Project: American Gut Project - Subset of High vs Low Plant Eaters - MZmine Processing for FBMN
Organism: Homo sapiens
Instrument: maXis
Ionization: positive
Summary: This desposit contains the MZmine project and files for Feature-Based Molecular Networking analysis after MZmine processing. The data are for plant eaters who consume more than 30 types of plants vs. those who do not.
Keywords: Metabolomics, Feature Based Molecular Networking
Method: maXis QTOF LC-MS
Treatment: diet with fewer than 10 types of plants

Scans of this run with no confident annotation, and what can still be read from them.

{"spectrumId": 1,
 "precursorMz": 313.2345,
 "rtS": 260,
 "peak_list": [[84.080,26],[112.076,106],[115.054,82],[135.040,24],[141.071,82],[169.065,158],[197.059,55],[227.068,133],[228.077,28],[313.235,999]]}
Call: Small ions: 112.076 C6H10NO+.

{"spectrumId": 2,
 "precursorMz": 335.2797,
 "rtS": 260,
 "peak_list": [[85.099,151],[89.059,999],[107.071,187],[133.086,483],[134.086,132],[141.163,192,"C10H21+"],[177.110,144],[195.119,315],[227.200,150],[229.217,160]]}
Call: Ion C18H39O5+, likely [M+H]+ of C18H38O5; structure open. A better scan would help confirm this.
Candidates for C18H38O5 [M+H]+, with the chance of each: 2-[2-[2-(2-decan-2-yloxyethoxy)ethoxy]ethoxy]ethanol, CCCCCCCCC(C)OCCOCCOCCOCCO, p=0.17; 2-[2-[2-(2-decoxyethoxy)ethoxy]ethoxy]ethanol, CCCCCCCCCCOCCOCCOCCOCCO, p=0.14; something else, p=0.69

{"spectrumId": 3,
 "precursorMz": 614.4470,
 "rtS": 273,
 "peak_list": [[89.060,47,"C4H9O2+"],[133.086,54,"C6H13O3+"],[177.112,35],[227.200,999,"C14H27O2+"],[228.203,147],[359.279,21],[419.225,12],[597.422,75],[598.425,23],[614.447,89,"precursor"]]}
Call: [M+NH4]+ of C30H60O11; probably CCCCCCCCCCCC(=O)OCCOCCOCCOCCOCCOCCOCCOCCOCCO or a near isomer.
Candidates for C30H60O11 [M+NH4]+, with the chance of each: CCCCCCCCCCCC(=O)OCCOCCOCCOCCOCCOCCOCCOCCOCCO, p=0.70; something else, p=0.30

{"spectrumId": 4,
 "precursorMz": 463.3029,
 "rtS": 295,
 "peak_list": [[89.060,84],[95.046,22,"C4H8NaO+"],[116.066,36],[177.109,34],[205.191,36],[227.201,51,"C14H27O2+"],[255.232,322,"C16H31O2+"],[407.233,24],[428.340,24],[463.304,999,"precursor"]]}
Call: Ion C25H44NaO6+, likely [M+Na]+ of C25H44O6; structure open. This ion alone may not settle the call.

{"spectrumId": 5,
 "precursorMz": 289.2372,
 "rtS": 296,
 "peak_list": [[85.102,53,"C6H13+"],[95.085,39],[109.102,49],[183.171,112],[227.200,999,"C14H27O2+ (loss of C2H6O2)"],[228.203,149],[229.217,34],[252.270,28],[270.280,105],[271.273,38]]}
Call: Ion C16H33O4+, likely [M+H]+ of C16H32O4; structure open. A better scan would help confirm this.
Candidates for C16H32O4 [M+H]+, with the chance of each: Diethylene glycol monolaurate, CCCCCCCCCCCC(=O)OCCOCCO, p=0.40; 2-(1-hydroxyethoxy)ethyl 2-ethyl-5,6,6-trimethylheptanoate, CCC(CCC(C)C(C)(C)C)C(=O)OCCOC(C)O, p=0.03; something else, p=0.57

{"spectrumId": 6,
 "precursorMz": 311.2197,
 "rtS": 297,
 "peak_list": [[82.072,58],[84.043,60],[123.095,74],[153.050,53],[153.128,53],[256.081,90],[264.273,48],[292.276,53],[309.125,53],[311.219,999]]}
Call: Ion formula C16H32NaO4+; adduct and structure open. This ion alone may not settle the call.

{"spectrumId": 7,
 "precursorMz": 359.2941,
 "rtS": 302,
 "peak_list": [[81.069,190,"C6H9+"],[95.085,336,"C7H11+"],[107.083,199],[109.100,255],[121.101,262,"C9H13+"],[135.116,592,"C10H15+"],[149.132,291,"C11H17+"],[163.148,212,"C12H19+"],[195.137,217,"C12H19O2+"],[359.294,999,"precursor"]]}
Call: Ion formula C24H39O2+; adduct and structure open. A better scan would help confirm this.

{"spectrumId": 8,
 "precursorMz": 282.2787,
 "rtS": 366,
 "peak_list": [[83.085,217,"C6H11+"],[97.065,105,"C6H9O+"],[97.101,130,"C7H13+"],[100.075,229,"C5H10NO+"],[111.080,130,"C7H11O+"],[111.117,103,"C8H15+"],[114.092,134,"C6H12NO+"],[247.241,150,"C18H31+ (loss of H2O + NH3)"],[265.252,130,"C18H33O+ (loss of NH3)"],[282.278,999,"precursor"]]}
Call: A weak lead: FA 18:1 amide, C18H35NO, [M+H]+.

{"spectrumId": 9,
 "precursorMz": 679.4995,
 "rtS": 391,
 "peak_list": [[109.101,11],[127.112,14],[171.138,953,"C10H19O2+"],[172.142,85],[199.169,31],[227.200,999,"C14H27O2+"],[228.204,147],[311.295,39],[676.448,35],[677.450,13]]}
Call: [M+H]+ of C36H70O11; probably CCCCCCCCCCCC(=O)OCCOCCOCCOCCOCCOCCOCCOCCOC(=O)CCCCCCC or a near isomer.
Candidates for C36H70O11 [M+H]+, with the chance of each: CCCCCCCCCCCC(=O)OCCOCCOCCOCCOCCOCCOCCOCCOC(=O)CCCCCCC, p=0.74; something else, p=0.26

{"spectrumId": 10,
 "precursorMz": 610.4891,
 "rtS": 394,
 "peak_list": [[89.059,31],[133.085,27],[177.111,16],[311.294,999,"C20H39O2+"],[312.298,209],[313.301,27],[593.463,63,"C32H65O9+ (loss of NH3)"],[594.466,17],[610.487,49,"precursor"]]}
Call: Tentatively CCCCCCCCCCCCCCCCCC(=O)OCCOCCOCCOCCOCCOCCOCCO or a related isomer (C32H64O9, [M+NH4]+). Class: Fatty Acyls.
Candidates for C32H64O9 [M+NH4]+, with the chance of each: CCCCCCCCCCCCCCCCCC(=O)OCCOCCOCCOCCOCCOCCOCCO, p=0.58; something else, p=0.42

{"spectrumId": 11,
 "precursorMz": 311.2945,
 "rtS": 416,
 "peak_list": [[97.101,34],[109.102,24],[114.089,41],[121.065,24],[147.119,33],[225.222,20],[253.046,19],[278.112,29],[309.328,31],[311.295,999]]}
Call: Tentative composition C20H39O2+.

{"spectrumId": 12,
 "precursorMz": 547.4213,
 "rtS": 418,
 "peak_list": [[95.084,14],[109.100,13],[171.138,864,"C10H19O2+"],[172.141,75],[199.169,69,"C12H23O2+"],[200.172,15],[227.200,999,"C14H27O2+"],[228.204,134],[229.204,16]]}
Call: Tentatively CCCCCCCCCCCC(=O)OCCOCCOCCOCCOCCOC(=O)CCCCCCC or a related isomer (C30H58O8, [M+H]+).
Candidates for C30H58O8 [M+H]+, with the chance of each: CCCCCCCCCCCC(=O)OCCOCCOCCOCCOCCOC(=O)CCCCCCC, p=0.70; CCCCCCCCCCCC(=O)OCCOCCOCCOCCOCCOC(=O)C(CC)CCCC, p=0.08; something else, p=0.22

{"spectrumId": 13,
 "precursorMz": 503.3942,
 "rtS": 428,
 "peak_list": [[171.137,861,"C10H19O2+"],[172.141,94],[199.167,81],[200.172,17],[227.200,999,"C14H27O2+"],[228.204,114],[500.410,21]]}
Call: Tentatively CCCCCCCCCCCC(=O)OCCOCCOCCOCCOC(=O)CCCCCCC or a related isomer (C28H54O7, [M+H]+).
Candidates for C28H54O7 [M+H]+, with the chance of each: CCCCCCCCCCCC(=O)OCCOCCOCCOCCOC(=O)CCCCCCC, p=0.67; something else, p=0.33

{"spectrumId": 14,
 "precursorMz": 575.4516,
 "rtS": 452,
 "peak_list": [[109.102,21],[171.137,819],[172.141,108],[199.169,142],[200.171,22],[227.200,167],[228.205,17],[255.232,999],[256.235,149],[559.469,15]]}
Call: Tentative composition C32H63O8+.

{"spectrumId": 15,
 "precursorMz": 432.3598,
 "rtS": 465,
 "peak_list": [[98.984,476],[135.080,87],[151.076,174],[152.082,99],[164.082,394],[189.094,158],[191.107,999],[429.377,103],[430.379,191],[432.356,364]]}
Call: Small ions: 152.082 C7H10N3O+, 135.080 C9H11O+.
